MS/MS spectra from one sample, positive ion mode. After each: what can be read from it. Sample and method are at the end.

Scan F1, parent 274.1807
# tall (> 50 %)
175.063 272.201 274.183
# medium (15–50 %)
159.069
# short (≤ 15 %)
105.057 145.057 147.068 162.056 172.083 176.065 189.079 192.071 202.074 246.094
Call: Likely formula C17H23NO2 ([M+H]+, ion C17H24NO2+). tR 464 s.

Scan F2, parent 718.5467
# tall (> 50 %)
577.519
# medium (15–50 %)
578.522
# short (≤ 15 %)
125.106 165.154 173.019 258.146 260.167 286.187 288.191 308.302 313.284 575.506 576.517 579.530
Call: Best ion formula, uncertain: C39H77NO8P+. A better scan would help confirm this. Confidence 0.88. tR 408 s.
Assigned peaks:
577.519 C37H69O4+
575.506 C37H67O4+

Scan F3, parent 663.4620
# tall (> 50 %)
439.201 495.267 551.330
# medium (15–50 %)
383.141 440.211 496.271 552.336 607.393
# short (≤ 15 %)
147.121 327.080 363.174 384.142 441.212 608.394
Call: Likely Tris(2,4-di-tert-butylphenyl)phosphate, CC(C)(C)c1ccc(OP(=O)(Oc2ccc(C(C)(C)C)cc2C(C)(C)C)Oc2ccc(C(C)(C)C)cc2C(C)(C)C)c(C(C)(C)C)c1 (C42H63O4P, [M+H]+). Likely class: Organic phosphoric acids and derivatives. Confidence 0.84. tR 424 s.
Chance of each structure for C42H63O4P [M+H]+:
Tris(2,4-di-tert-butylphenyl)phosphate, CC(C)(C)c1ccc(OP(=O)(Oc2ccc(C(C)(C)C)cc2C(C)(C)C)Oc2ccc(C(C)(C)C)cc2C(C)(C)C)c(C(C)(C)C)c1 (84%)
something else (16%)
Assigned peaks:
607.393 C38H56O4P+ (loss of C4H8)
551.330 C34H48O4P+
495.267 C30H40O4P+
439.201 C26H32O4P+
383.141 C22H24O4P+

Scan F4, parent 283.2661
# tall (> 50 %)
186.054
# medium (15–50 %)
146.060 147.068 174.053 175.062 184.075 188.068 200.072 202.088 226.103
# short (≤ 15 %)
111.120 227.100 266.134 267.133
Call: Best ion formula, uncertain: C18H35O2+. A better scan would help confirm this. Much of the strong signal is not assigned to this ion. tR 389 s.

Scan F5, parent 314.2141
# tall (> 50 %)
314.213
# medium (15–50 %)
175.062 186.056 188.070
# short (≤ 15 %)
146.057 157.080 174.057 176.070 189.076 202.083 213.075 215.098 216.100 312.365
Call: Best ion formula, uncertain: C20H28NO2+. tR 487 s.

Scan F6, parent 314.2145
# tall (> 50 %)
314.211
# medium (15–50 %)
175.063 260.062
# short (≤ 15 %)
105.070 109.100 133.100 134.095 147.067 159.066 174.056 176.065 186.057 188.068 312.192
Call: Best ion formula, uncertain: C20H28NO2+. Confidence 0.57. tR 415 s.
Chance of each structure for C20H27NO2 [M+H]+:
1-hydroxy-2-[(Z)-undec-4-enyl]quinolin-4-one, CCCCCCC=CCCCc1cc(=O)c2ccccc2n1O (14%)
1-methoxy-3-methyl-2-[(E)-non-2-enyl]quinolin-4-one, CCCCCCC=CCc1c(C)c(=O)c2ccccc2n1OC (6%)
something else (80%)
Assigned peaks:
314.211 C20H28NO2+ precursor
188.068 C11H10NO2+
186.057 C11H8NO2+
174.056 C10H8NO2+
134.095 C9H12N+
133.100 C10H13+
109.100 C8H13+
105.070 C8H9+

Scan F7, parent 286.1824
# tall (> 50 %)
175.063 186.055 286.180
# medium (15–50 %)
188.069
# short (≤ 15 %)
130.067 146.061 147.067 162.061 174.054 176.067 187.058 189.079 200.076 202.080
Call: Likely calcium adduct ion: CaC15H29NNa+. Confidence 0.79. tR 402 s.

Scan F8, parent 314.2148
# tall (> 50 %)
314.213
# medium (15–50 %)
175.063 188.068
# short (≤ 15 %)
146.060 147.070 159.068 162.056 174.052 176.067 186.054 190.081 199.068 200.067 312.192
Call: Composition C20H28NO2+; not identified further. A better scan would help confirm this. tR 466 s.

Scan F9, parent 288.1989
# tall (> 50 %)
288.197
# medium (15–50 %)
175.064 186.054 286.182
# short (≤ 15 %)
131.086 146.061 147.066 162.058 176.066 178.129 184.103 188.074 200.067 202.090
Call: Likely calcium adduct ion: CaC17H30N+. Confidence 0.56. tR 516 s.

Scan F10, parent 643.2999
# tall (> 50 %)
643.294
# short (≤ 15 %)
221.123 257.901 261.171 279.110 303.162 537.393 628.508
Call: Best ion formula, uncertain: C33H50NaO7P2+. Another ion of the same compound would help confirm this. tR 421 s.

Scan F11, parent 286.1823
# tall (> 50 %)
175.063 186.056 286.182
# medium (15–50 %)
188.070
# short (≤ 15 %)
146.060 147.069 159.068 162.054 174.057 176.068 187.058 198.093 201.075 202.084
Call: Likely calcium adduct ion: CaC15H29NNa+. Confidence 0.79. tR 505 s.

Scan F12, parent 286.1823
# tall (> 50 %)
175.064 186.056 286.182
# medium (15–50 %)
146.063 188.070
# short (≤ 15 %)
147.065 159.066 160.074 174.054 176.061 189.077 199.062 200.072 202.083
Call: Likely calcium adduct ion: CaC15H29NNa+. Confidence 0.79. tR 460 s.

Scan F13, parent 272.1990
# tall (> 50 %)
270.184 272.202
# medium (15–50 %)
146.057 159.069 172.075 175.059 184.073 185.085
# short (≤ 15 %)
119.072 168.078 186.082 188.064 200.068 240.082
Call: Best ion formula, uncertain: C18H26NO+. tR 471 s.

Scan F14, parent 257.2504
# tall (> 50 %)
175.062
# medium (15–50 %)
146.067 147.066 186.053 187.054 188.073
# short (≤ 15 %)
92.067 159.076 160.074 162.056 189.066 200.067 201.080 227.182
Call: Best ion formula, uncertain: C16H33O2+. A better scan would help confirm this. Much of the strong signal is not assigned to this ion. tR 390 s.

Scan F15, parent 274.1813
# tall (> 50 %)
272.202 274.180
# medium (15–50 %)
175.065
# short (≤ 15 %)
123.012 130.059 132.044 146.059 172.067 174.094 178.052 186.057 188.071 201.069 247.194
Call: Best ion formula, uncertain: C17H24NO2+. tR 497 s.

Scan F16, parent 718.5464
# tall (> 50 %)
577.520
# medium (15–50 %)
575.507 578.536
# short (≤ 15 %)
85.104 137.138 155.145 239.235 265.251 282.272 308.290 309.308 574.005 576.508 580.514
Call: Likely formula C39H76NO8P ([M+H]+, ion C39H77NO8P+). Likely class: Glycerophospholipids. Confidence 0.75. tR 512 s.
Assigned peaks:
577.520 C37H69O4+
575.507 C37H67O4+
265.251 C18H33O+
239.235 C16H31O+
155.145 C10H19O+

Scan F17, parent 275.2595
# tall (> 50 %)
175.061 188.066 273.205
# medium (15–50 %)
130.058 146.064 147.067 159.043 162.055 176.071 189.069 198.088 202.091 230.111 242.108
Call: Best ion formula, uncertain: C16H35O3+. Another ion of the same compound would help confirm this. tR 383 s.

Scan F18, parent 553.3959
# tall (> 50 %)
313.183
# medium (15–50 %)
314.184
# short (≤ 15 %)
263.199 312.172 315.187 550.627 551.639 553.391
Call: Best ion formula, uncertain: C30H58NaO5S+. Another ion of the same compound would help confirm this. Confidence 0.65. tR 460 s.

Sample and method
Source: Pseudomonas aeruginosa
MS platform: microTOF LC
Preparation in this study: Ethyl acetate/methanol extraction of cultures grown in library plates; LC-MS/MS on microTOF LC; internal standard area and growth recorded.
Strain: PA14
Extract: ethyl acetate/methanol
Genotype: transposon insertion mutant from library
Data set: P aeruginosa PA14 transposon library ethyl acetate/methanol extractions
